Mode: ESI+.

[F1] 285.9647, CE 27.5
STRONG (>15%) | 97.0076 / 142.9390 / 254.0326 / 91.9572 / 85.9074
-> Likely inorganic or metal-containing ion. A better scan would help confirm this. The spectrum may be mixed. Retention 33.6 min.

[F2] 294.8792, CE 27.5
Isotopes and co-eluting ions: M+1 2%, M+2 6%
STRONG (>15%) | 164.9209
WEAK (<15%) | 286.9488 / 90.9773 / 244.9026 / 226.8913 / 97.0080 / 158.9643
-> Likely inorganic or metal-containing ion. Retention 33.6 min.

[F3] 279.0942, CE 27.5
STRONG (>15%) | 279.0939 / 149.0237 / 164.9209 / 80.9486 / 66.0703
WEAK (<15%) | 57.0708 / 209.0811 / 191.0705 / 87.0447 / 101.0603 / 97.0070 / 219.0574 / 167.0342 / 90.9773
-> Ion formula probably C18H16OP+. Some main peaks are unassigned, so the spectrum may be mixed. The spectrum may be mixed. Retention 33.7 min.

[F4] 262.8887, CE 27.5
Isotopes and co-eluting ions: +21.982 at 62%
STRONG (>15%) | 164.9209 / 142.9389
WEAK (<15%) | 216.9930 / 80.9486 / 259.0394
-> Likely inorganic or metal-containing ion. Retention 33.7 min.

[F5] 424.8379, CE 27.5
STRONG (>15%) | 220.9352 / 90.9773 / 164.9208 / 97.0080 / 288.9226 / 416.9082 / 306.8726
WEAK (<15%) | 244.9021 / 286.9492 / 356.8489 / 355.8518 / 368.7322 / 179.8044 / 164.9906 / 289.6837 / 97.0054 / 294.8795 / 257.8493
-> Likely inorganic or metal-containing ion. The spectrum may be mixed. Retention 33.6 min.

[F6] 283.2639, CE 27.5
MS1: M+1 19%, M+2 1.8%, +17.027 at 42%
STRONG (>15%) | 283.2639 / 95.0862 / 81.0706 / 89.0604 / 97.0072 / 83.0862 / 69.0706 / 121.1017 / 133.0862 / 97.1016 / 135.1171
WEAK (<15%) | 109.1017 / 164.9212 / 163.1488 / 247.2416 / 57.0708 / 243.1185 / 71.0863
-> Ion C18H35O2+, likely [M+H]+ of C18H34O2; structure open. Retention 33.7 min.
Annotated peaks: 57.0708 C4H9+; 69.0706 C5H9+; 71.0863 C5H11+; 81.0706 C6H9+; 83.0862 C6H11+; 95.0862 C7H11+; 97.1016 C7H13+; 109.1017 C8H13+; 121.1017 C9H13+; 135.1171 C10H15+; 283.2639 precursor

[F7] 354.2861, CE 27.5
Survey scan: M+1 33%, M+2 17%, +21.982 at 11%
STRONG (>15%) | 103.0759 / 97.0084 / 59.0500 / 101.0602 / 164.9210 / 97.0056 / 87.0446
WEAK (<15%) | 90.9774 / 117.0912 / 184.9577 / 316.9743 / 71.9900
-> [M+NH4]+ of C17H36O6; best candidate, uncertain: CCCCOCCOCCOCOCCOCCOCCCC. A better scan would help confirm this. Retention 33.7 min.
Chance of each structure for C17H36O6 [M+NH4]+: CCCCOCCOCCOCOCCOCCOCCCC: 0.56; something else: 0.44
Annotated peaks: 59.0500 C3H7O+; 87.0446 C4H7O2+; 101.0602 C5H9O2+; 103.0759 C5H11O2+; 117.0912 C6H13O2+

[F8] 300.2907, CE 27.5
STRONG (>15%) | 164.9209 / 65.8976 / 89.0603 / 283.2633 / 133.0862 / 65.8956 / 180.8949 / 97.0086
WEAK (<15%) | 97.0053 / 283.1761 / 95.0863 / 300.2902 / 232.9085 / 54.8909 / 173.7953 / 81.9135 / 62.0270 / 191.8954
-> Ion formula probably C18H38NO2+. A better scan would help confirm this. Some main peaks are unassigned, so the spectrum may be mixed. The spectrum may be mixed. Retention 33.6 min.

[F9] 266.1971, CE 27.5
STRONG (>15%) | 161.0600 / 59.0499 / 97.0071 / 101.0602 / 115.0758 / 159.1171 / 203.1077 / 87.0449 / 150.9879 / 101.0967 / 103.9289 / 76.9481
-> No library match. No confident formula. Small ions: 101.0967 C6H13O+, 59.0499 C3H7O+. The spectrum may be mixed. Retention 33.7 min.

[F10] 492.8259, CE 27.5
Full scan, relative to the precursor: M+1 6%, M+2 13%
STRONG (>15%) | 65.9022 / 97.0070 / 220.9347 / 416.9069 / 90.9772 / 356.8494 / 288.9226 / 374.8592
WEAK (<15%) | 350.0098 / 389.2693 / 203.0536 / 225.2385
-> Likely inorganic or metal-containing ion. Retention 33.7 min.

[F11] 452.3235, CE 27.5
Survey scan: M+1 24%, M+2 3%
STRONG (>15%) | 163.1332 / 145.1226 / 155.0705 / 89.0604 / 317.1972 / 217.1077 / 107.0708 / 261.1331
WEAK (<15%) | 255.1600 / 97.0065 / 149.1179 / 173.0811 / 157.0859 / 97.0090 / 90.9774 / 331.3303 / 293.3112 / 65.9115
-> [M+NH4]+ of C22H42O8; best candidate, uncertain: Bis[2-(2-butoxyethoxy)ethyl] hexandioate, CCCCOCCOCCOC(=O)CCCCC(=O)OCCOCCOCCCC. Retention 33.6 min.
Chance of each structure for C22H42O8 [M+NH4]+: Bis[2-(2-butoxyethoxy)ethyl] hexandioate, CCCCOCCOCCOC(=O)CCCCC(=O)OCCOCCOCCCC: 0.68; something else: 0.32
Annotated peaks: 89.0604 C4H9O2+; 107.0708 C4H11O3+; 145.1226 C8H17O2+; 149.1179 C7H17O3+; 155.0705 C8H11O3+; 157.0859 C8H13O3+; 163.1332 C8H19O3+; 173.0811 C8H13O4+; 217.1077 C10H17O5+

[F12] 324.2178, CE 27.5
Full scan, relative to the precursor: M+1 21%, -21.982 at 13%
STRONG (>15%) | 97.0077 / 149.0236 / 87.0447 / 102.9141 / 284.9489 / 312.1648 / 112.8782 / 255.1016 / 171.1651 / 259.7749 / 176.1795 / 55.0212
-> The ion is C18H30NO4+. A better scan would help confirm this. Some main peaks are unassigned, so the spectrum may be mixed. Retention 33.6 min.

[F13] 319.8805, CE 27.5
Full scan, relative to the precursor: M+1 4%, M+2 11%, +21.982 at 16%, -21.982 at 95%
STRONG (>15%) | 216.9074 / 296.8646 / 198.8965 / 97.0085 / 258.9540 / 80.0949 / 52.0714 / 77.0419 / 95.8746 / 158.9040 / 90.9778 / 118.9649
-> Likely inorganic or metal-containing ion. Retention 33.6 min.

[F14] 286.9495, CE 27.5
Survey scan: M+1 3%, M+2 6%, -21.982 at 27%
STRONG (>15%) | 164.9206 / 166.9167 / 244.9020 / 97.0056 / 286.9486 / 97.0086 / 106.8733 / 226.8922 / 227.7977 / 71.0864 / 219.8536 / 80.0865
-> Likely inorganic or metal-containing ion. Retention 33.6 min.

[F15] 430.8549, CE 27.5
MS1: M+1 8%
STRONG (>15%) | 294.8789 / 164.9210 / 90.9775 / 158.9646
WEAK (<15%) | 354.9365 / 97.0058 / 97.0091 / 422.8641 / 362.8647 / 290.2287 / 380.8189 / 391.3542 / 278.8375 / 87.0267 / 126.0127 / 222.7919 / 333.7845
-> Likely inorganic or metal-containing ion. Retention 33.6 min.

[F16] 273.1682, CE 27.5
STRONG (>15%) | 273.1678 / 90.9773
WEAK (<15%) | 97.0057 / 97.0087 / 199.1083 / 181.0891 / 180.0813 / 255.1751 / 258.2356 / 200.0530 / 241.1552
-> The ion is C12H26NaO5+. This ion alone may not settle the call. The spectrum may be mixed. Retention 33.6 min.

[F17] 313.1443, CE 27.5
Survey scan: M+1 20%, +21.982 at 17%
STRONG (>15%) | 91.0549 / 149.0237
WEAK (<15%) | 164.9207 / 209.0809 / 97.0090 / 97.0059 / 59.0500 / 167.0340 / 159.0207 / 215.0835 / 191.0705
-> Likely Benzyl butyl phthalate, CCCCOC(=O)c1ccccc1C(=O)OCc1ccccc1 or a close isomer (C19H20O4, [M+H]+). Class: Benzene and substituted derivatives. Retention 33.6 min.
Chance of each structure for C19H20O4 [M+H]+: Benzyl butyl phthalate, CCCCOC(=O)c1ccccc1C(=O)OCc1ccccc1: 0.81; something else: 0.19
Annotated peaks: 59.0500 C3H7O+; 91.0549 C7H7+; 149.0237 C8H5O3+; 167.0340 C8H7O4+; 209.0809 C11H13O4+

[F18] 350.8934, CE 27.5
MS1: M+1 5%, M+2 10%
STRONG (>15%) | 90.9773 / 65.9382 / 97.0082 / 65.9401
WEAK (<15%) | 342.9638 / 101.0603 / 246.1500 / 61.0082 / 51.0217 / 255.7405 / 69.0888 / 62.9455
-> Likely inorganic or metal-containing ion. Retention 33.7 min.

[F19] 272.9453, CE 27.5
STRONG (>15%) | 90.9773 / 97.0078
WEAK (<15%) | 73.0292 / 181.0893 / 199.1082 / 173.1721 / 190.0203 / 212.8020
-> Likely inorganic or metal-containing ion. A better scan would help confirm this. The spectrum may be mixed. Retention 33.6 min.

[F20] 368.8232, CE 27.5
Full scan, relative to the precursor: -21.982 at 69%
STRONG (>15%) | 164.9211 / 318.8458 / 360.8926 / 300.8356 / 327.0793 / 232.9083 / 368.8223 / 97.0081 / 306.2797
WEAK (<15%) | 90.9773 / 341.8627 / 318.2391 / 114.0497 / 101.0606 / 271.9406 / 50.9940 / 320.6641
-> Likely inorganic or metal-containing ion. Retention 33.7 min.

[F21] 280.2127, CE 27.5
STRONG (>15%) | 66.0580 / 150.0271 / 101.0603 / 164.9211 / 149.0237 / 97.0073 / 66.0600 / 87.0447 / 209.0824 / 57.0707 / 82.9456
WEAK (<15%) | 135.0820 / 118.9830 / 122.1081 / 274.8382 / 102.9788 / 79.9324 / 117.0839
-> Ion formula probably C13H30NO5+. Some main peaks are unassigned, so the spectrum may be mixed. The spectrum may be mixed. Retention 33.7 min.

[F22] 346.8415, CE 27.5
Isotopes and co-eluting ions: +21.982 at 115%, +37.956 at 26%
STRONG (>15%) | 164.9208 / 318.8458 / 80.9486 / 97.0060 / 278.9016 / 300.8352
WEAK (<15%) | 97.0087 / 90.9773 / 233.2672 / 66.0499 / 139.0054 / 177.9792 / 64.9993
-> Likely inorganic or metal-containing ion. Retention 33.6 min.

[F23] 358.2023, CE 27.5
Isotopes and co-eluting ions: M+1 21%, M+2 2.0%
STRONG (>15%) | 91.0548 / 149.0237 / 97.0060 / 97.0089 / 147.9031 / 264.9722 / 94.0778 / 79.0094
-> Ion formula probably C21H28NO4+. A better scan would help confirm this. Retention 33.6 min.
Annotated peaks: 91.0548 C7H7+; 149.0237 C8H5O3+

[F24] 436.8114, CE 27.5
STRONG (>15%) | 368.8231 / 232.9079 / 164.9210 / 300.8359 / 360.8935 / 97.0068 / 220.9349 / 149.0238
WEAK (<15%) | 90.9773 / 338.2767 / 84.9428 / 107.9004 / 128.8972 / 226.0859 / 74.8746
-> Likely inorganic or metal-containing ion. The spectrum may be mixed. Retention 33.6 min.

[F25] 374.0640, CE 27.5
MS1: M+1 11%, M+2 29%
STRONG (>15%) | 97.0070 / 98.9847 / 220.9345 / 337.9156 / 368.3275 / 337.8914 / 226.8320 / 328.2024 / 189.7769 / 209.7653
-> Likely inorganic or metal-containing ion. Retention 33.7 min.

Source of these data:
Sample origin: Homo sapiens
MS platform: Thermo Q Exactive Orbitrap
Sample metadata: method: hexane phase; reversed phase C18; positive mode; material: Adipocyte spheroids; treatment: adipogenic differentiation cocktail; extract: hexane phase; time: day 19; strain: TERT-hWA
Study: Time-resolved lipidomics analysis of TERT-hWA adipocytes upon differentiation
